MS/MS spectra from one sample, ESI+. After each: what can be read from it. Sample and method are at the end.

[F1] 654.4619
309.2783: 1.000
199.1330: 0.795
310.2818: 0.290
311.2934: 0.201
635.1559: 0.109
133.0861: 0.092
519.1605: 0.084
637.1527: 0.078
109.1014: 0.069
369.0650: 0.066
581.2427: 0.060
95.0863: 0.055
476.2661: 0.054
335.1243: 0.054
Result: Low-mass fragments fit 109.1014 C8H13+, 95.0863 C7H11+. No formula scored well. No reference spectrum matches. Elutes at 912 s.

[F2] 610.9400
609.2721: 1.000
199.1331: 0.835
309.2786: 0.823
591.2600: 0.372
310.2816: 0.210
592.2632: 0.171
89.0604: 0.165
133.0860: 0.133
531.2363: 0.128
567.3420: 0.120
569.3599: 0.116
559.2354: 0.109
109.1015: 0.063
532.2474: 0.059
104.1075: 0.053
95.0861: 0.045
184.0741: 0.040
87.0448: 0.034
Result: Low-mass fragments fit 109.1015 C8H13+, 104.1075 C5H14NO+, 89.0604 C4H9O2+. No formula scored well. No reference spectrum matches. Elutes at 914 s.

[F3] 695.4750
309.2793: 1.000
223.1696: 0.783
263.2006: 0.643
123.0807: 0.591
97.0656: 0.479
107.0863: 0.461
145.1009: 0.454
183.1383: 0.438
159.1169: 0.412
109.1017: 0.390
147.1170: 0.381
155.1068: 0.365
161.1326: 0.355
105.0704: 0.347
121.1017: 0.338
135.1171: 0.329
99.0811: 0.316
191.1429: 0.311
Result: Low-mass fragments fit 161.1326 C12H17+, 159.1169 C12H15+, 147.1170 C11H15+, 135.1171 C10H15+, 123.0807 C8H11O+, 121.1017 C9H13+, 109.1017 C8H13+, 107.0863 C8H11+, 105.0704 C8H9+, 99.0811 C6H11O+, 97.0656 C6H9O+. Candidate ion formulas, none certain: C39H67O10+, score 0.25. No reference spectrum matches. Elutes at 914 s.

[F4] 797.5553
71.0863: 1.000 (C5H11+)
57.0708: 0.812 (C4H9+)
85.1018: 0.811 (C6H13+)
537.5272: 0.557 (C35H69O3+)
536.5410: 0.331
57.0343: 0.268 (C3H5O+)
184.0731: 0.210 (C9H12O4+•)
92.0847: 0.190
538.5296: 0.117
111.1171: 0.079 (C8H15+)
97.1021: 0.072 (C7H13+)
365.3432: 0.068 (C24H45O2+)
81.0711: 0.067 (C6H9+)
95.0861: 0.065 (C7H11+)
69.0707: 0.064 (C5H9+)
435.7802: 0.063
426.7588: 0.062
539.5269: 0.061
Result: A weak lead: PI O-32:0, C41H81O12P, [M+H]+. Estimated probability 0.60. Elutes at 914 s.

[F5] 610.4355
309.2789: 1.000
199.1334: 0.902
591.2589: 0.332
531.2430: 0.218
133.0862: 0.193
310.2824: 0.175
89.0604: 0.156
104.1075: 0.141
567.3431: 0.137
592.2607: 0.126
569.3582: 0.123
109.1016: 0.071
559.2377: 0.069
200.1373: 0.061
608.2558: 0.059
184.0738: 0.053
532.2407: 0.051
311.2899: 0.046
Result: Low-mass fragments fit 109.1016 C8H13+, 104.1075 C5H14NO+, 89.0604 C4H9O2+. No formula scored well. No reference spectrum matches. Elutes at 915 s.

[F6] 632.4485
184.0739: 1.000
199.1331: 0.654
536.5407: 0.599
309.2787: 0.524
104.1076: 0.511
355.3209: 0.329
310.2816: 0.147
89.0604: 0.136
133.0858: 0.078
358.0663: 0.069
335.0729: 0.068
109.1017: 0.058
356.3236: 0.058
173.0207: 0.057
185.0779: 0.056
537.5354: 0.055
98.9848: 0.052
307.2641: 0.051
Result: Low-mass fragments fit 109.1017 C8H13+, 104.1076 C5H14NO+, 89.0604 C4H9O2+. No formula scored well. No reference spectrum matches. Elutes at 916 s.

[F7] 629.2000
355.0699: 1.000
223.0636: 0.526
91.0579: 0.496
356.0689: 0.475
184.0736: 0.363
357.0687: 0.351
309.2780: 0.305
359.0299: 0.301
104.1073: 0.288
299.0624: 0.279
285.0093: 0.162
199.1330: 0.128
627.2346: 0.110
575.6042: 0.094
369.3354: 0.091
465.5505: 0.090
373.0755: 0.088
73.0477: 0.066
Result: Likely siloxane background ion. Estimated probability 0.95. Elutes at 916 s.

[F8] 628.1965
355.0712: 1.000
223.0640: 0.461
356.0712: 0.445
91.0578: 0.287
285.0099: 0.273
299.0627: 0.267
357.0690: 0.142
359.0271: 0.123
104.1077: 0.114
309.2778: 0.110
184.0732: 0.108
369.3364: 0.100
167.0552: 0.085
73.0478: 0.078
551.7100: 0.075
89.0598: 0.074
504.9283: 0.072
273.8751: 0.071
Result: Low-mass fragments fit 104.1077 C5H14NO+, 89.0598 C4H9O2+. No formula scored well. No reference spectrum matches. Elutes at 921 s.

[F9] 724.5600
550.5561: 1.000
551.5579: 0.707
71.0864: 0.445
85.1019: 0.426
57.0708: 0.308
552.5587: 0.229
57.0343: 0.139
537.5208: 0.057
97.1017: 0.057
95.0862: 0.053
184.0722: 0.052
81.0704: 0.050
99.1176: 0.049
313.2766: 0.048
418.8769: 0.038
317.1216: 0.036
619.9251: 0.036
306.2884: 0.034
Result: Low-mass fragments fit 97.1017 C7H13+, 95.0862 C7H11+, 85.1019 C6H13+, 81.0704 C6H9+, 71.0864 C5H11+, 57.0708 C4H9+, 57.0343 C3H5O+. No formula scored well. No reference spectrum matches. Elutes at 928 s.

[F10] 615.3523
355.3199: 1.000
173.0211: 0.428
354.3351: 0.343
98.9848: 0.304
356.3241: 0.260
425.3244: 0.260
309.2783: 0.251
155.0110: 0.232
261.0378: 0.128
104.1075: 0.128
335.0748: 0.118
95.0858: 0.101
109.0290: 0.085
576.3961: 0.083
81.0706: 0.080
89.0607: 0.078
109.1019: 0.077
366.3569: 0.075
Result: Composition C28H56O12P+; not identified further. Elutes at 929 s.

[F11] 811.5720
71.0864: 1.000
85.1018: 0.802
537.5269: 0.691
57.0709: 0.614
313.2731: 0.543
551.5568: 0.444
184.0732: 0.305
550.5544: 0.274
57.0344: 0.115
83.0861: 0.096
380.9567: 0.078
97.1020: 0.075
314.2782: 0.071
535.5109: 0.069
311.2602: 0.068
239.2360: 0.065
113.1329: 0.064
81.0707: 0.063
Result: Low-mass fragments fit 113.1329 C8H17+, 97.1020 C7H13+, 85.1018 C6H13+, 83.0861 C6H11+, 81.0707 C6H9+, 71.0864 C5H11+, 57.0344 C3H5O+. No formula scored well. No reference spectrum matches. Elutes at 931 s.

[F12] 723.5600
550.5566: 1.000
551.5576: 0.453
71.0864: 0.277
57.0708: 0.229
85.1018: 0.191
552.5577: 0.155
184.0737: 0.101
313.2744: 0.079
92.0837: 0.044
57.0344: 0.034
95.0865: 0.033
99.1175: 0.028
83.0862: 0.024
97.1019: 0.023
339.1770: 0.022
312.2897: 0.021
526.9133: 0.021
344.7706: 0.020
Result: Low-mass fragments fit 85.1018 C6H13+, 71.0864 C5H11+. No formula scored well. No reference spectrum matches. Elutes at 940 s.

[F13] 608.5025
104.1077: 1.000 (C5H14NO+)
184.0739: 0.203 (C5H15NO4P+)
309.2787: 0.138 (C20H37O2+)
199.1333: 0.110 (C11H19O3+)
105.1109: 0.045
608.4945: 0.039
89.0605: 0.037
535.1555: 0.033
86.0970: 0.027
305.7440: 0.024
330.7813: 0.023
606.4917: 0.023
109.9838: 0.023
135.1633: 0.022
126.9618: 0.022
336.9177: 0.021
Result: A weak lead: LPC O-25:0, C33H70NO6P, [M+H]+. Estimated probability 0.51. Elutes at 942 s.

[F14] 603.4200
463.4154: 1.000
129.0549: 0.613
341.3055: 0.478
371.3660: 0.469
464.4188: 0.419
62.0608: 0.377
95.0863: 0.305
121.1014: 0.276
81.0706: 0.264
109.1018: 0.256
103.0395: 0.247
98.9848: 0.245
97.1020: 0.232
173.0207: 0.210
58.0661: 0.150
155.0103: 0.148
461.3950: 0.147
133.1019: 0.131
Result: Low-mass fragments fit 133.1019 C10H13+, 129.0549 C6H9O3+, 121.1014 C9H13+, 109.1018 C8H13+, 103.0395 C4H7O3+, 97.1020 C7H13+, 95.0863 C7H11+, 81.0706 C6H9+, 62.0608 C2H8NO+. No formula scored well. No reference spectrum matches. Elutes at 943 s.

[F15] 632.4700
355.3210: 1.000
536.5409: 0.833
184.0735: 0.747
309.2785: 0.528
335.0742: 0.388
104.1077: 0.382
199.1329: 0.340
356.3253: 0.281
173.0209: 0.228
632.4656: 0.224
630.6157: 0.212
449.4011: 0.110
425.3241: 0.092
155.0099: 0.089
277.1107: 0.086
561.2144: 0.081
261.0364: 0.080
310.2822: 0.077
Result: Low-mass fragments fit 104.1077 C5H14NO+. No formula scored well. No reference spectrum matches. Elutes at 945 s.

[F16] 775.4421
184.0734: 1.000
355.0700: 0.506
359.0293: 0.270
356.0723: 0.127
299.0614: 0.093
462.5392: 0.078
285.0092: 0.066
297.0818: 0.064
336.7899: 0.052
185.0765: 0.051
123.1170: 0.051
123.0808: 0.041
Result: Likely siloxane background ion. Estimated probability 0.95. Elutes at 949 s.

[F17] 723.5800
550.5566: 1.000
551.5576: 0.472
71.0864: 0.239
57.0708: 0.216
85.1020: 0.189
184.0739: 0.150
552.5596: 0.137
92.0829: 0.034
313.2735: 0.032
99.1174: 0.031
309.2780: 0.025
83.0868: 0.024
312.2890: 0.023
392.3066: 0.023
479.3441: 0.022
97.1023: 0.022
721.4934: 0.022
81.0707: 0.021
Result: Low-mass fragments fit 85.1020 C6H13+, 71.0864 C5H11+, 57.0708 C4H9+. No formula scored well. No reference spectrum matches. Elutes at 951 s.

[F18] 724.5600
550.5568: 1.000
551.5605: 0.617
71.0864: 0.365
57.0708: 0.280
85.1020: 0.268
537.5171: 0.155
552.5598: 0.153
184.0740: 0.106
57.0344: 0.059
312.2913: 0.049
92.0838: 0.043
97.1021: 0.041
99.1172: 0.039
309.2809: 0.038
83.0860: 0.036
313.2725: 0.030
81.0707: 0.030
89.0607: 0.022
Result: Low-mass fragments fit 85.1020 C6H13+, 71.0864 C5H11+, 57.0344 C3H5O+. No formula scored well. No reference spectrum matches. Elutes at 953 s.

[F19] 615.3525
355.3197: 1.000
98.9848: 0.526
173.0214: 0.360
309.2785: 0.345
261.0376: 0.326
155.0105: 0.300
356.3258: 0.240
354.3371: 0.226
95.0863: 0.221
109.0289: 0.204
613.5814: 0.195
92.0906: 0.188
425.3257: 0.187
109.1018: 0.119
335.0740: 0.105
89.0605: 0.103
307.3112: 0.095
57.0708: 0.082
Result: Composition C28H56O12P+; not identified further. Elutes at 954 s.

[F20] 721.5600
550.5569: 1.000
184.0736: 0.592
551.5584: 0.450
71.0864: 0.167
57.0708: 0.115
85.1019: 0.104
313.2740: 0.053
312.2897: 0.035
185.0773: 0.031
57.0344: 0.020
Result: Low-mass fragments fit 85.1019 C6H13+, 71.0864 C5H11+, 57.0708 C4H9+. No formula scored well. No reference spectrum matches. Elutes at 955 s.

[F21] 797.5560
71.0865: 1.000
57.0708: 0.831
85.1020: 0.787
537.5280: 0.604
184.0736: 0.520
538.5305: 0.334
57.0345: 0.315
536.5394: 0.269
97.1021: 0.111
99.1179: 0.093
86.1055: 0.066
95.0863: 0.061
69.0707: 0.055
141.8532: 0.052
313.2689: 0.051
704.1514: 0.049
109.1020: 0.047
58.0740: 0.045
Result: Low-mass fragments fit 99.1179 C7H15+, 97.1021 C7H13+, 95.0863 C7H11+, 85.1020 C6H13+, 71.0865 C5H11+, 69.0707 C5H9+, 57.0708 C4H9+. No formula scored well. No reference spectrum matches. Elutes at 958 s.

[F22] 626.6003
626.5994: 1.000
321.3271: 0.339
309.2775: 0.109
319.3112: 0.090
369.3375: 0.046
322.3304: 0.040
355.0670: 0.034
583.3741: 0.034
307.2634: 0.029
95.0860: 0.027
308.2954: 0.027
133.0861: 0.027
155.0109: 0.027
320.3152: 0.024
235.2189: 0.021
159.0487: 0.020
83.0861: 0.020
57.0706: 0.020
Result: Low-mass fragments fit 95.0860 C7H11+, 83.0861 C6H11+, 57.0706 C4H9+. No formula scored well. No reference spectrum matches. Elutes at 958 s.

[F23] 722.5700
550.5564: 1.000 (C36H72NO2+)
184.0738: 0.805 (C5H15NO4P+)
551.5580: 0.494
71.0864: 0.196 (C5H11+)
57.0709: 0.168 (C4H9+)
85.1019: 0.132 (C6H13+)
552.5620: 0.123
185.0763: 0.090
57.0344: 0.074 (C3H5O+)
92.0910: 0.070
313.2741: 0.034
99.1171: 0.025
111.1176: 0.023
449.3997: 0.021
Result: Tentative composition C39H81NO8P+. Estimated probability 0.54. Elutes at 962 s.

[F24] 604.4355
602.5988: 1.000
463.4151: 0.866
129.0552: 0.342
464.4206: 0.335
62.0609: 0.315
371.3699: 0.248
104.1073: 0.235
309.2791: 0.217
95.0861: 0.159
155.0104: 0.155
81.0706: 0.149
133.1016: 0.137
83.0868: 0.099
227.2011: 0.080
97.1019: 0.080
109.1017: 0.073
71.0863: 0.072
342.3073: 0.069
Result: Low-mass fragments fit 133.1016 C10H13+, 129.0552 C6H9O3+, 109.1017 C8H13+, 104.1073 C5H14NO+, 97.1019 C7H13+, 95.0861 C7H11+, 81.0706 C6H9+, 71.0863 C5H11+, 62.0609 C2H8NO+. No formula scored well. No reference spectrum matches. Elutes at 973 s.

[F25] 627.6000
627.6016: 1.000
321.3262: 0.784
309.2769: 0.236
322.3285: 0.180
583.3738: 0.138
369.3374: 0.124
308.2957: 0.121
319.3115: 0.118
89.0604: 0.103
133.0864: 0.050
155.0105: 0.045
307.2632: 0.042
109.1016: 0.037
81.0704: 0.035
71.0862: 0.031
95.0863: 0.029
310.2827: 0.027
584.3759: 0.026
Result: Low-mass fragments fit 133.0864 C6H13O3+, 89.0604 C4H9O2+. No formula scored well. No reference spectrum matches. Elutes at 973 s.

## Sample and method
Source: Theonella swinhoei
Acquired on: Q Exactive
Preparation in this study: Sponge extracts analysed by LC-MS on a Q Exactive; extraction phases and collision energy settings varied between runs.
Run details: extract: 2-phase extraction
Study: Theonella swinhoei (white chemotype)
Accession: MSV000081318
